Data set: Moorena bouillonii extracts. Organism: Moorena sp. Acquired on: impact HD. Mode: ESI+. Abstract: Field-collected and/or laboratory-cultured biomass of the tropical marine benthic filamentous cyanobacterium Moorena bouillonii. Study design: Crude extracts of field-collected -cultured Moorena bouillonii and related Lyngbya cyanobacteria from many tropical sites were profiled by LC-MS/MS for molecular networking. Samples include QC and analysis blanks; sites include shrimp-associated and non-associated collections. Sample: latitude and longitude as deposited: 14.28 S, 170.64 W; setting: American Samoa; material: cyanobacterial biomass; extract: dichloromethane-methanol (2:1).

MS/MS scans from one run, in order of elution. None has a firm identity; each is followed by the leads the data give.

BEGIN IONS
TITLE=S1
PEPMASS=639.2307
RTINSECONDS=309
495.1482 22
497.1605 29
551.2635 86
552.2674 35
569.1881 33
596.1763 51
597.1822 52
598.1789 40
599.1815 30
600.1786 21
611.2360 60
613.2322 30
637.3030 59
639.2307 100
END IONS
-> Losses from the precursor: CO to 611.2360, C3H6 to 597.1822.

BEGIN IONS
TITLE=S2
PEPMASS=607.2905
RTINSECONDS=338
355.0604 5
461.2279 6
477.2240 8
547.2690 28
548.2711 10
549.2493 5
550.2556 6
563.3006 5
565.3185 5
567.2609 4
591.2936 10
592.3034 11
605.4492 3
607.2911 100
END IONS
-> Ion formula probably C36H39N4O5+. A better scan would help confirm this.
Peak assignments: 477.2240 C27H31N3O5+•; 547.2690 C34H35N4O3+ (C2H4O2 lost); 549.2493 C33H33N4O4+ (C3H6O lost); 550.2556 C33H34N4O4+•; 563.3006 C35H39N4O3+ (CO2 lost); 567.2609 C33H35N4O5+ (C3H4 lost); 607.2911 C36H39N4O5+ precursor

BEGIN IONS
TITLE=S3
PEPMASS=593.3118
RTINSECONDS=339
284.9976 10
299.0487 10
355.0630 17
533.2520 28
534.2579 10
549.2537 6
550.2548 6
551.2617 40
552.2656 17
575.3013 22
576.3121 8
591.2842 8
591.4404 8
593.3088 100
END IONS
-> Ion formula probably C35H45O8+.

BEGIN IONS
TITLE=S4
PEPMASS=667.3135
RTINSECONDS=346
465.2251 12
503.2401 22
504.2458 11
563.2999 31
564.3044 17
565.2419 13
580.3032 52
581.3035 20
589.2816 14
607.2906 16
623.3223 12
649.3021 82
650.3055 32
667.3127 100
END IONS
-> Ion formula probably C38H43N4O7+.

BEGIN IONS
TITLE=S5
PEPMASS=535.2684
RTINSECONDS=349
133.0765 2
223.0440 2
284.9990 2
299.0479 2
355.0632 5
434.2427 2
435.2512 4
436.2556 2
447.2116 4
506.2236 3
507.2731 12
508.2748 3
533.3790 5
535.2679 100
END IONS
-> Ion formula probably C30H40NaO7+. A better scan would help confirm this.

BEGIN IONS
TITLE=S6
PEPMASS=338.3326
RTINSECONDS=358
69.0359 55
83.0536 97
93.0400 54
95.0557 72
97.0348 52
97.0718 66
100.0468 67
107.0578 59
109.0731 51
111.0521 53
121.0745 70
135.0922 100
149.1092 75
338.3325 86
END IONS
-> Small ions: 135.0922 C8H11N2+.

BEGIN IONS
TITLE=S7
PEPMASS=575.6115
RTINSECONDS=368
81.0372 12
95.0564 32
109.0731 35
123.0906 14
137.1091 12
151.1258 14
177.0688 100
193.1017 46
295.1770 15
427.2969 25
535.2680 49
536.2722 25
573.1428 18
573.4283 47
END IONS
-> No confident match or formula.

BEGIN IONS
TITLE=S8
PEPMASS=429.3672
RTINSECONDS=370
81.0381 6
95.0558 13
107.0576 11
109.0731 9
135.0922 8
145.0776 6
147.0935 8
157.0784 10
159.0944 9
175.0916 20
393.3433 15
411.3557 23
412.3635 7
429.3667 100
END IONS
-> Losses from the precursor: H2O to 411.3557. Small ions: 135.0922 C8H11N2+.

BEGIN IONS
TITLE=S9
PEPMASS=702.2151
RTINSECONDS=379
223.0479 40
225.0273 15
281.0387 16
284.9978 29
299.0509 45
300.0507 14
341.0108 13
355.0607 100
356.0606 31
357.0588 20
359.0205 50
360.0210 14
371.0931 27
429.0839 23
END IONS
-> Tentative formulas, best first: C32H36N3O15+, score 0.23.

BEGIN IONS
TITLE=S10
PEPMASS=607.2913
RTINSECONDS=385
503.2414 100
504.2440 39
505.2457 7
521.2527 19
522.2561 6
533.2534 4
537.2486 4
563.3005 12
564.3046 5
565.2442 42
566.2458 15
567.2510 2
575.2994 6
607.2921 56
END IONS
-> Losses from the precursor: C3H6 to 565.2442, CO2 to 563.3005.

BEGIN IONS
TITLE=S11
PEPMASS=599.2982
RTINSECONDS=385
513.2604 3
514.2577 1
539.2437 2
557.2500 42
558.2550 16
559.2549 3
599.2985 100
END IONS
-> Tentative formulas, best first: C32H43N2O9+, score 0.09. Losses from the precursor: C3H6 to 557.2500.

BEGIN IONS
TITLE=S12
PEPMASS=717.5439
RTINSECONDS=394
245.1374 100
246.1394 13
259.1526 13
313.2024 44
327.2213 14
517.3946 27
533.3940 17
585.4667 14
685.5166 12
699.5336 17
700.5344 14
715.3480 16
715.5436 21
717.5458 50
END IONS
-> Losses from the precursor: H2O to 699.5336, CH4O to 685.5166.

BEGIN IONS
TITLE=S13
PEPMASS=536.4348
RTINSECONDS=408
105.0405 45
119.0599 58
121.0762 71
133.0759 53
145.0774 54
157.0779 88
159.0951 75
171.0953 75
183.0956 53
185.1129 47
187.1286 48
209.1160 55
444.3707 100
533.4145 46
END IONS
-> Small ions: 133.0759 C8H9N2+, 121.0762 C7H9N2+, 119.0599 C7H7N2+.

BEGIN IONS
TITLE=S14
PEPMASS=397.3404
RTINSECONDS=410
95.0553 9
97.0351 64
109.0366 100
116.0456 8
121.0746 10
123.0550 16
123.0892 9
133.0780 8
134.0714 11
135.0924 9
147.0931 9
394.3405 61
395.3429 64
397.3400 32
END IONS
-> Small ions: 134.0714 C7H8N3+, 123.0550 C6H7N2O+.

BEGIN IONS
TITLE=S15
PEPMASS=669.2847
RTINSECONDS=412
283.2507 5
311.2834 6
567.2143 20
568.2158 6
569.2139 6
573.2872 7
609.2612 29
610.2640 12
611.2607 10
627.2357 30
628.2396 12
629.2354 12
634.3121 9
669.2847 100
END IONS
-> Losses from the precursor: C3H6 to 627.2357, C2H4O2 to 609.2612.

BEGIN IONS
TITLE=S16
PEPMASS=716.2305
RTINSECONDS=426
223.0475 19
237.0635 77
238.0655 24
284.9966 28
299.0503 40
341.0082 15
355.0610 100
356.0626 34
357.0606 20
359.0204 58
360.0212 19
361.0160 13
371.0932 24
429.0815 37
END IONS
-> Tentative formulas, best first: C33H38N3O15+, score 0.18.

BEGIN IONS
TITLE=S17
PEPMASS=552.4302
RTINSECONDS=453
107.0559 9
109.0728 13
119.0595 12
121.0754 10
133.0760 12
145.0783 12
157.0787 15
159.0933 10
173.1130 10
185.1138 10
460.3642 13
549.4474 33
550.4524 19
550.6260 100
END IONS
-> Small ions: 133.0760 C8H9N2+, 121.0754 C7H9N2+.

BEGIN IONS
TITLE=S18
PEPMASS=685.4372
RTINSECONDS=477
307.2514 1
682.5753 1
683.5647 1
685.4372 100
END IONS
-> Ion formula probably C42H63NaO4P+. Another ion of the same compound would help confirm this.

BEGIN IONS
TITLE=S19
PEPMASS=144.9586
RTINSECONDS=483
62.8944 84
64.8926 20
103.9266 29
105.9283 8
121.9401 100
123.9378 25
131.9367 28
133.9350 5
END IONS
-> Reads as inorganic or metal-containing ion.

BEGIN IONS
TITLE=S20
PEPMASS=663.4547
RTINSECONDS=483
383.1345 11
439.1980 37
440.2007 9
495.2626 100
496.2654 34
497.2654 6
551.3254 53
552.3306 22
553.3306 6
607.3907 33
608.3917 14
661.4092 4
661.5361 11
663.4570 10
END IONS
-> The ion is C42H64O4P+. A better scan would help confirm this.

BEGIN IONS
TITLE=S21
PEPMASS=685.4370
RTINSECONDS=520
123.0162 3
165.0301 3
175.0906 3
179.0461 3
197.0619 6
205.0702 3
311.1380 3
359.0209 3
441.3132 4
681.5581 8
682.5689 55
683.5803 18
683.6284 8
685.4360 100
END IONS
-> Ion formula probably C42H63NaO4P+. Another ion of the same compound would help confirm this.

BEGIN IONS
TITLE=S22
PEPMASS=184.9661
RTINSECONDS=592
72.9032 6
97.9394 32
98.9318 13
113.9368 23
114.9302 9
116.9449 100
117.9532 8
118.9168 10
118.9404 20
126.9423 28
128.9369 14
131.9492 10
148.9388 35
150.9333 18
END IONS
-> Reads as inorganic or metal-containing ion.
